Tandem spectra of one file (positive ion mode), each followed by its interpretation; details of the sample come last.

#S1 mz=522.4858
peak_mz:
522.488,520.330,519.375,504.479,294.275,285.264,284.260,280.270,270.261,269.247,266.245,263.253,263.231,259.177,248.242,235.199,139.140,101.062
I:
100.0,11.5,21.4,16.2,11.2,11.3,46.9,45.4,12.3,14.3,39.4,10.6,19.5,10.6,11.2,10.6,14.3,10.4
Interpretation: Best ion formula, uncertain: C33H64NO3+. RT 8.7 min.

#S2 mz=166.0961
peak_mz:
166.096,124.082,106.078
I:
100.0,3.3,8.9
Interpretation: Best ion formula, uncertain: C8H12N3O+. This scan alone may not settle the call. RT 8.7 min.

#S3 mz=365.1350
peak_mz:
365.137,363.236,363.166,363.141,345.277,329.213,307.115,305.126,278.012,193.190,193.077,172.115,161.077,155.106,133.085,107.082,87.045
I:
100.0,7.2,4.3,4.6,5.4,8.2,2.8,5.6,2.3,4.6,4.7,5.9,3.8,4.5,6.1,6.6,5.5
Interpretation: Ion formula C20H22NaO5+; adduct and structure open. Another ion of the same compound would help confirm this. RT 8.8 min.

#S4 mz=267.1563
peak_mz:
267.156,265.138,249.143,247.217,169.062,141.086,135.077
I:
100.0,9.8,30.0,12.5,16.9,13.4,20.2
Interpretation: Best ion formula, uncertain: C15H23O4+. This scan alone may not settle the call. RT 8.7 min.

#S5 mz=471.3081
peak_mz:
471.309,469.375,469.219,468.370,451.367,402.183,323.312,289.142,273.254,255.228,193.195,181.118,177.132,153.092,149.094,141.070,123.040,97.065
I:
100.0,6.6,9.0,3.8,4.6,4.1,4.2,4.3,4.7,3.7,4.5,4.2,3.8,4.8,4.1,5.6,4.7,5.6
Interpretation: Best ion formula, uncertain: C27H44NaO5+. Another ion of the same compound would help confirm this. RT 8.8 min.

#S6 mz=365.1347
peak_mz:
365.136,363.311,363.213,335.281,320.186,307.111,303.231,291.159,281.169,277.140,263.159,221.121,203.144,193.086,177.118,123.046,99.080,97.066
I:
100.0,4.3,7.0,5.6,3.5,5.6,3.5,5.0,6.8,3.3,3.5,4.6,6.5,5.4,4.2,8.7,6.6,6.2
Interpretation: Ion formula C20H22NaO5+; adduct and structure open. Another ion of the same compound would help confirm this. RT 8.8 min.

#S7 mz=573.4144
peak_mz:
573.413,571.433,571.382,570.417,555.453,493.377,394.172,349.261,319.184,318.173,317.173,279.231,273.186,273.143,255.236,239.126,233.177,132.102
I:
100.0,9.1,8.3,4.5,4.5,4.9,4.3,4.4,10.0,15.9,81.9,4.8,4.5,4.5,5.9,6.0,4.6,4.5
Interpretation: Best ion formula, uncertain: C33H58NaO6+. This scan alone may not settle the call. RT 8.8 min.
Peak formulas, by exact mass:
m/z 573.413 C33H58NaO6+ precursor
m/z 317.173 C17H26NaO4+
m/z 279.231 C18H31O2+
m/z 273.186 C18H25O2+
m/z 273.143 C15H22NaO3+

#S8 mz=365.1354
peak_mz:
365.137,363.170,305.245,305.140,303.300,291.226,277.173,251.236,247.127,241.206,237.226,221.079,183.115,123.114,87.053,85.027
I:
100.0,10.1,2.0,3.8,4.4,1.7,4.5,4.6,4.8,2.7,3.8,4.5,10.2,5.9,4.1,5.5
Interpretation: Best ion formula, uncertain: C20H22NaO5+. Another ion of the same compound would help confirm this. RT 8.7 min.

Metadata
Organism or sample type: Homo sapiens
Instrument: maXis
Preparation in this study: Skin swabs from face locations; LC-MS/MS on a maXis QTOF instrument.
Time: day 1, 0 hours after first use
Material: facial skin swab
Treatment: Colgate facial cleanser
Project: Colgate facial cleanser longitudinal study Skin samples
